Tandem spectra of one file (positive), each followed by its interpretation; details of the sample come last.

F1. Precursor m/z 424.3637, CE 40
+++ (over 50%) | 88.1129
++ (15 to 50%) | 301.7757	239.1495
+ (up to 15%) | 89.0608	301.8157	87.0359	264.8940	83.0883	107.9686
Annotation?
Ion formula probably C22H50NO6+. Class: Organooxygen compounds. A better scan would help confirm this. Estimated probability 0.87. tR 8.0 min.

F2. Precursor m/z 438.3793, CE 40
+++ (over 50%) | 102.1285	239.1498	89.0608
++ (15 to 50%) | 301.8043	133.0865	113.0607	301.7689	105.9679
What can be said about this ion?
Ion formula probably C23H52NO6+. Class: Organooxygen compounds. Estimated probability 0.75. tR 8.0 min.

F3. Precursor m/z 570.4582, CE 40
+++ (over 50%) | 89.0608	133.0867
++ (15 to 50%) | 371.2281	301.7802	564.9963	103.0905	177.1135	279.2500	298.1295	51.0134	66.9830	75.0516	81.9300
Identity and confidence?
Ion formula C29H64NO9+; adduct and structure open. A better scan would help confirm this. tR 8.0 min.

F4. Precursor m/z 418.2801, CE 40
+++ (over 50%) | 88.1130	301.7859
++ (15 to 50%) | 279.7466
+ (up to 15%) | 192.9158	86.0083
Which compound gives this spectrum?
Ion formula probably C21H40NO7+. Estimated probability 0.51. tR 8.0 min.

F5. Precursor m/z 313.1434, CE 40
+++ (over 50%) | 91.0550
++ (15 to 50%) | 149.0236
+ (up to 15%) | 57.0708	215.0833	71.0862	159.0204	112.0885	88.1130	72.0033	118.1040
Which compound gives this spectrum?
Main product ions: 149.0236 C8H5O3+, 91.0550 C7H7+, 71.0862 C5H11+, 57.0708 C4H9+. [M+H]+ of C19H20O4; probably Benzyl butyl phthalate, CCCCOC(=O)c1ccccc1C(=O)OCc1ccccc1 or a near isomer. Class: Benzene and substituted derivatives. Estimated probability 0.81. tR 8.0 min.
Chance of each structure for C19H20O4 [M+H]+: 81% Benzyl butyl phthalate, CCCCOC(=O)c1ccccc1C(=O)OCc1ccccc1; 19% other

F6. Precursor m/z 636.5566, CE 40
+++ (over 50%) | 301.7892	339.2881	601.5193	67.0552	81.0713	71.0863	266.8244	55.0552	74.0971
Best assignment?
Main product ions: 81.0713 C6H9+, 67.0552 C5H7+. Ion formula probably C39H74NO5+. Estimated probability 0.63. tR 8.0 min.

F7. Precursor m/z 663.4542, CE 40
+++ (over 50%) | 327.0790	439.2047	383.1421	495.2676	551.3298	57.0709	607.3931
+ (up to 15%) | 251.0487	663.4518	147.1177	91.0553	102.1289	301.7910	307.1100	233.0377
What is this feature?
By mass alone: 147.1177 C11H15+, 102.1289 C6H16N+, 91.0553 C7H7+. No formula scored well. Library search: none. tR 8.0 min.

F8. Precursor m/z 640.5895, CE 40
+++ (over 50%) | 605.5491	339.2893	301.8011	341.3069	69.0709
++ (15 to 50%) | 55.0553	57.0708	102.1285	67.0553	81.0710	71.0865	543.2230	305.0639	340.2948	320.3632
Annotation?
Peaks explained: 341.3069 C21H41O3+, 69.0709 C5H9+. Ion formula C39H78NO5+; adduct and structure open. Class: Glycerolipids. Estimated probability 0.99. tR 8.0 min.

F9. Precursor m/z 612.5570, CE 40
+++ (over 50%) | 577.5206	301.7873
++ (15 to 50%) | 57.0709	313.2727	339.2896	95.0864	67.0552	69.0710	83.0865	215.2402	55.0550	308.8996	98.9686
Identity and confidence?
Assigned ions: 95.0864 C7H11+, 57.0709 C4H9+. Ion formula C37H74NO5+; adduct and structure open. tR 8.0 min.

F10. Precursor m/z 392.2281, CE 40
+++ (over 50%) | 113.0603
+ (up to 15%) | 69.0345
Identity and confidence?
Peaks explained: 113.0603 C6H9O2+, 69.0345 C4H5O+. [M+NH4]+ of C18H30O8; best candidate, uncertain: C=C(C)C(=O)OCCOCCOCCOCCOCCOC(=O)C(=C)C. Estimated probability 0.67. tR 8.0 min.
Chance of each structure for C18H30O8 [M+NH4]+: 67% C=C(C)C(=O)OCCOCCOCCOCCOCCOC(=O)C(=C)C; 33% other

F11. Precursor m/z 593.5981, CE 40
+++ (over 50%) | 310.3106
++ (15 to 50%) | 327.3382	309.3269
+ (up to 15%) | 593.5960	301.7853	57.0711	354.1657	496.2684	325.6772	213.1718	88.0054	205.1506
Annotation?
Ion formula C38H77N2O2+; adduct and structure open. A better scan would help confirm this. tR 8.0 min.

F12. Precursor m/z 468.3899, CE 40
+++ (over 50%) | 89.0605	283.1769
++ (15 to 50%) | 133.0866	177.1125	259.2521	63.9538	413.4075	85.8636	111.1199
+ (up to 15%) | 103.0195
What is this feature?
Ion C24H54NO7+, likely [M+NH4]+ of C24H50O7; structure open. Class: Organooxygen compounds. Estimated probability 0.75. tR 8.0 min.
Chance of each structure for C24H50O7 [M+NH4]+: 14% Hexaethylene glycol monododecyl ether, CCCCCCCCCCCCOCCOCCOCCOCCOCCOCCO; 10% CCCCCCCCCCC(C)OCCOCCOCCOCCOCCOCCO (in silico); 5% CC(C)CC(C)CC(CC(C)C)OCCOCCOCCOCCOCCOCCO; 71% other

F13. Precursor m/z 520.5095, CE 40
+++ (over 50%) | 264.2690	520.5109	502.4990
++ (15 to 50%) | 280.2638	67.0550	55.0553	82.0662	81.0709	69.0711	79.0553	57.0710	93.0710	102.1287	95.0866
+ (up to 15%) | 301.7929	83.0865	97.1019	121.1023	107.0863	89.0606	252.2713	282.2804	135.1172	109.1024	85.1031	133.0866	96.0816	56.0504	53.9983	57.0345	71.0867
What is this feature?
Assigned ions: 82.0662 C5H8N+, 67.0550 C5H7+, 55.0553 C4H7+. Ion formula C34H66NO2+; adduct and structure open. Estimated probability 0.99. tR 8.0 min.

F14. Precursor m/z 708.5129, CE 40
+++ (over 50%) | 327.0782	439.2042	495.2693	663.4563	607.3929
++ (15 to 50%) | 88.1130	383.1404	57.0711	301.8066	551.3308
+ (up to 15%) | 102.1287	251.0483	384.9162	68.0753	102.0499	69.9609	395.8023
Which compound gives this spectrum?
By mass alone: 102.1287 C6H16N+, 88.1130 C5H14N+. No formula scored well. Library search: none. tR 8.0 min.

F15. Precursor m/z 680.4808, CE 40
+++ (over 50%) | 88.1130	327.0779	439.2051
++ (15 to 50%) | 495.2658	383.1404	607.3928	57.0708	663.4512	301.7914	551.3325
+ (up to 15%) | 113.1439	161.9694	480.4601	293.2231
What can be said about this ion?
Ion formula C42H67NO4P+; adduct and structure open. Another ion of the same compound would help confirm this. tR 8.0 min.

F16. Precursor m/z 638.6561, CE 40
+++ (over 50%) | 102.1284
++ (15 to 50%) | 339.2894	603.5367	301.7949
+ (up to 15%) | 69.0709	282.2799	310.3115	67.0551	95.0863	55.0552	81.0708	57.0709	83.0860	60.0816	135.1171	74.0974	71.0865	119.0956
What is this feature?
By mass alone: 102.1284 C6H16N+, 95.0863 C7H11+, 83.0860 C6H11+, 81.0708 C6H9+, 67.0551 C5H7+. Candidate ion formulas, none certain: C40H84N3O2+, score 0.49. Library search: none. The spectrum may be mixed. tR 8.0 min.

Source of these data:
Instrument: Thermo Q Exactive HF hybrid Orbitrap
Study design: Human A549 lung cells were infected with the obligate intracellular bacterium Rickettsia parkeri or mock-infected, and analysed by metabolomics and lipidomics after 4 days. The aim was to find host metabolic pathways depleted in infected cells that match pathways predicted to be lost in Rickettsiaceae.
Run type: blank
Title: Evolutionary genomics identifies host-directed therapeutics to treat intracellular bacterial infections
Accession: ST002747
